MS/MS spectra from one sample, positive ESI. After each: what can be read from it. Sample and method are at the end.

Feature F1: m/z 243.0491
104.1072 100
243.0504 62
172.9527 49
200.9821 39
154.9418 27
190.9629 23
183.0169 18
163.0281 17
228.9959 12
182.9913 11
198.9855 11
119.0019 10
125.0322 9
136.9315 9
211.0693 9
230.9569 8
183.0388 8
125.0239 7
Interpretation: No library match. Formula: undetermined. By mass alone: 125.0239 C6H5O3+. Retention time: 0.3 min.

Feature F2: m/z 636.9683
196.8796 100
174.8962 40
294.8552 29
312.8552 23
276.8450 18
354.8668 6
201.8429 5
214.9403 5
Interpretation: Likely inorganic or metal-containing ion. Retention time: 0.3 min.

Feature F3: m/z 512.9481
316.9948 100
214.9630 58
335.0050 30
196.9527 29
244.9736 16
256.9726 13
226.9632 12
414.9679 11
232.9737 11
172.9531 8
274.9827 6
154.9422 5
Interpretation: Likely inorganic or metal-containing ion. Retention time: 0.4 min.

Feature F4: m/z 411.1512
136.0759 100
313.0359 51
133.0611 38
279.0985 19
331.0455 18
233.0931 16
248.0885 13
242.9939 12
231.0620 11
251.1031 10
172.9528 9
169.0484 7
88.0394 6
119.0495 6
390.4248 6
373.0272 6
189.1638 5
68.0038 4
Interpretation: [M+H]+ of C17H22N4O8; a weak lead is Tyr-Asp-Asn, NC(=O)CC(NC(=O)C(CC(=O)O)NC(=O)C(N)Cc1ccc(O)cc1)C(=O)O or something close to it. Retention time: 0.4 min.
Ranked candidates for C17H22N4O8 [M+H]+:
0.66 Tyr-Asp-Asn, NC(=O)CC(NC(=O)C(CC(=O)O)NC(=O)C(N)Cc1ccc(O)cc1)C(=O)O
0.34 none of these
Assigned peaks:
279.0985 C13H15N2O5+ (C4H8N2O3 lost)
251.1031 C12H15N2O4+ (C5H8N2O4 lost)
248.0885 C8H14N3O6+ (C9H9NO2 lost)
233.0931 C12H13N2O3+ (C5H10N2O5 lost)
231.0620 C8H11N2O6+ (C9H12N2O2 lost)
189.1638 C14H21+
136.0759 C8H10NO+
133.0611 C4H9N2O3+
119.0495 C8H7O+
88.0394 C3H6NO2+

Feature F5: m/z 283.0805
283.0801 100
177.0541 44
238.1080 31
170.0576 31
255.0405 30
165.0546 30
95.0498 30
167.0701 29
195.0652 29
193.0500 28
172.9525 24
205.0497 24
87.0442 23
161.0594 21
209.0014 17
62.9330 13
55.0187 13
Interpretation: Tentative composition C13H15O7+. A better scan would help confirm this. Retention time: 0.6 min.
Assigned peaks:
283.0801 C13H15O7+ precursor
205.0497 C11H9O4+ (C2H6O3 lost)
195.0652 C10H11O4+ (C3H4O3 lost)
193.0500 C10H9O4+ (C3H6O3 lost)
177.0541 C10H9O3+ (C3H6O4 lost)
170.0576 C8H10O4+•
167.0701 C9H11O3+ (C4H4O4 lost)
165.0546 C9H9O3+ (C4H6O4 lost)
161.0594 C10H9O2+ (C3H6O5 lost)
95.0498 C6H7O+ (C7H8O6 lost)
87.0442 C4H7O2+ (C9H8O5 lost)
55.0187 C3H3O+

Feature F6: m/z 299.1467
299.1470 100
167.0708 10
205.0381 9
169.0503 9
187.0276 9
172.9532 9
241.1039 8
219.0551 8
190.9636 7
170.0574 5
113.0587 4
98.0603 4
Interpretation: Tentative composition C13H24NaO6+. A better scan would help confirm this. Retention time: 0.6 min.

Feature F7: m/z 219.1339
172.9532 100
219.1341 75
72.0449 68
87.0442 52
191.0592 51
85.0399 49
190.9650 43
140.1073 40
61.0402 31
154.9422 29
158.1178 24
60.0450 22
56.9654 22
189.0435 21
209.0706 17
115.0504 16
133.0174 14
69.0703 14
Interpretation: C9H19N2O4+; most likely C9H18N2O4 as [M+H]+. No structure assigned. Retention time: 0.7 min.
Assigned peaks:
219.1341 C9H19N2O4+ precursor
158.1178 C8H16NO2+ (CH3NO2 lost)
140.1073 C8H14NO+ (CH5NO3 lost)
115.0504 C4H7N2O2+ (C5H12O2 lost)
87.0442 C4H7O2+ (C5H12N2O2 lost)
85.0399 C3H5N2O+ (C6H14O3 lost)
72.0449 C3H6NO+ (C6H13NO3 lost)
69.0703 C5H9+ (C4H10N2O4 lost)
60.0450 C2H6NO+ (C7H13NO3 lost)

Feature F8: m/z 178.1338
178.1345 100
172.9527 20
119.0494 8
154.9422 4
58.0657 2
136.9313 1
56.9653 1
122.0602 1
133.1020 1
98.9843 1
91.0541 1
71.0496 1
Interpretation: Tentative composition C10H16N3+. This spectrum alone may not be enough to confirm it. Retention time: 1.3 min.

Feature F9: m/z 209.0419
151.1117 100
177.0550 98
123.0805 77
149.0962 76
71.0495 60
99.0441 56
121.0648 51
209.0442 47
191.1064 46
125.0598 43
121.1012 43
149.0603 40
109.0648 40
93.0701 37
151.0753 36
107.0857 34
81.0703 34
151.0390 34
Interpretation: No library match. Formula: undetermined. By mass alone: 125.0598 C7H9O2+, 109.0648 C7H9O+, 99.0441 C5H7O2+, 81.0703 C6H9+, 71.0495 C4H7O+. Retention time: 1.4 min.

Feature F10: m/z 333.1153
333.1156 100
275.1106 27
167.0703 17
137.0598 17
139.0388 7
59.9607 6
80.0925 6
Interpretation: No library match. Formula candidates: C18H21O4S+ (score 0.66, explains 76%); C12H22NaO9+ (score 0.10, explains 76%). The first would be C18H20O4S as [M+H]+. If C18H21O4S+: peaks explained: 275.1106 C16H19O2S+, 167.0703 C9H11O3+, 139.0388 C7H7O3+, 137.0598 C8H9O2+. Retention time: 1.5 min.

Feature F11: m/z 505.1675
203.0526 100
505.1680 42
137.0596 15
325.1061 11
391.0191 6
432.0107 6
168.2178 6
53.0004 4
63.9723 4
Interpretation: [M+Na]+ of C23H30O11; a weak lead is Hovetrichoside A, COc1cc(C(CO)C(OC2OC(CO)C(O)C(O)C2O)c2ccc(O)c(OC)c2)ccc1O or something close to it. Retention time: 1.7 min.
Ranked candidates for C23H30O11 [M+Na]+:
0.59 Hovetrichoside A, COc1cc(C(CO)C(OC2OC(CO)C(O)C(O)C2O)c2ccc(O)c(OC)c2)ccc1O
0.41 none of these
Assigned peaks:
505.1680 C23H30NaO11+ precursor
203.0526 C6H12NaO6+
137.0596 C8H9O2+
53.0004 CH2NaO+

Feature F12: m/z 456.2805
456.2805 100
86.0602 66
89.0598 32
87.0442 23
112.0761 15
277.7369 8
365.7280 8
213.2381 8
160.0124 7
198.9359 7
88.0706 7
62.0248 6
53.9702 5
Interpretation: Tentative composition C20H42NO10+. Another ion of the same compound would help confirm this. Retention time: 2.4 min.
Assigned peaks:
456.2805 C20H42NO10+ precursor
112.0761 C6H10NO+
89.0598 C4H9O2+
87.0442 C4H7O2+
86.0602 C4H8NO+

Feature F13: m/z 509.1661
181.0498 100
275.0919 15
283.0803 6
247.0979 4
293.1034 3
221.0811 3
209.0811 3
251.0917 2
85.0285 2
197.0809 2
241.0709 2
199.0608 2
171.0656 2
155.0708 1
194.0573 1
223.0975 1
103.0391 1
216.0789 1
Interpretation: C24H29O12+; most likely C24H28O12 as [M+H]+. No structure assigned. Retention time: 3.1 min.
Assigned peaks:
275.0919 C15H15O5+
181.0498 C9H9O4+

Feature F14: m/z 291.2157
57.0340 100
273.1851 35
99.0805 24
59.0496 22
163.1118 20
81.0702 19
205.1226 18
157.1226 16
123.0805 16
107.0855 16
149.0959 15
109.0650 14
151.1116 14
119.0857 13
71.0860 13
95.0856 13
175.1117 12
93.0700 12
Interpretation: Tentative composition C15H31O5+. Possibly formed in the source. Retention time: 3.8 min.
Assigned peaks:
175.1117 C12H15O+ (C3H16O4 lost)
157.1226 C9H17O2+ (C6H14O3 lost)
151.1116 C10H15O+ (C5H16O4 lost)
149.0959 C10H13O+ (C5H18O4 lost)
123.0805 C8H11O+ (C7H20O4 lost)
119.0857 C9H11+ (C6H20O5 lost)
109.0650 C7H9O+ (C8H22O4 lost)
107.0855 C8H11+ (C7H20O5 lost)
99.0805 C6H11O+ (C9H20O4 lost)
95.0856 C7H11+ (C8H20O5 lost)
93.0700 C7H9+ (C8H22O5 lost)
81.0702 C6H9+
71.0860 C5H11+
59.0496 C3H7O+
57.0340 C3H5O+

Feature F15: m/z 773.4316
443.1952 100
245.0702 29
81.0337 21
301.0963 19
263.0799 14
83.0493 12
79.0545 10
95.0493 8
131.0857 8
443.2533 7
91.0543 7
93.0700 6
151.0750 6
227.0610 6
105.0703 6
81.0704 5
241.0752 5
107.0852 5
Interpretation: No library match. Formula: undetermined. By mass alone: 131.0857 C10H11+, 107.0852 C8H11+, 105.0703 C8H9+, 95.0493 C6H7O+, 93.0700 C7H9+, 91.0543 C7H7+, 83.0493 C5H7O+, 81.0704 C6H9+, 81.0337 C5H5O+, 79.0545 C6H7+. Retention time: 3.9 min.

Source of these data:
Organism or sample type: Homo sapiens
Mass spectrometer: Q Exactive
Extract: methanol-water (4:1)
Method: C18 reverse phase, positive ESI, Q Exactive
Clinical group: Staphylococcus aureus device infection
Time: day 1
Treatment: bacteriophage therapy with antibiotics
Material: saliva swab
Project: Bacteriophage
